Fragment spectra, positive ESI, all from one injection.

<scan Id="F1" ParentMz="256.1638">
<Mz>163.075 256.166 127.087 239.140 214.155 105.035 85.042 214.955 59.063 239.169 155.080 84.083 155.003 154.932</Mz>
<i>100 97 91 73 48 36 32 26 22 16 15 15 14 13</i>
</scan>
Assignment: Candidate ion formulas, none certain: C12H22N3O3+, score 0.79. The first would be C12H21N3O3 as [M+H]+. If C12H22N3O3+: assigned ions: 239.140 C12H19N2O3+, 214.155 C10H20N3O2+, 163.075 C10H11O2+, 127.087 C6H11N2O+. tR 6 s.

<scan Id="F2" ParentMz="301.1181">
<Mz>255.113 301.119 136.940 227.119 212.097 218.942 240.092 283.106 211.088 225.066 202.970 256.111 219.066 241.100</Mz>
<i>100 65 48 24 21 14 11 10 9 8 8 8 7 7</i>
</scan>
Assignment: Ion formula probably C16H17N2O4+. Possibly formed in the source. Estimated probability 0.81. tR 24 s.
Peak assignments: 211.088 = C13H11N2O+ (C3H6O3 lost); 219.066 = C12H11O4+ (C4H6N2 lost); 225.066 = C13H9N2O2+ (C3H8O2 lost); 227.119 = C14H15N2O+ (C2H2O3 lost); 255.113 = C15H15N2O2+ (CH2O2 lost); 301.119 = C16H17N2O4+ (precursor)

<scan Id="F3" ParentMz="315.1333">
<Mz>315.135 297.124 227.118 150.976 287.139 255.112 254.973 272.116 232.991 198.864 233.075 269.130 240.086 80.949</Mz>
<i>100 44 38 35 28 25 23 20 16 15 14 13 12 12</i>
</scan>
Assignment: Ion formula C17H19N2O4+; adduct and structure open. A better scan would help confirm this. tR 24 s.

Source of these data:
Organism: Homo sapiens
Material: plasma
Method: QTOF positive mode
Project: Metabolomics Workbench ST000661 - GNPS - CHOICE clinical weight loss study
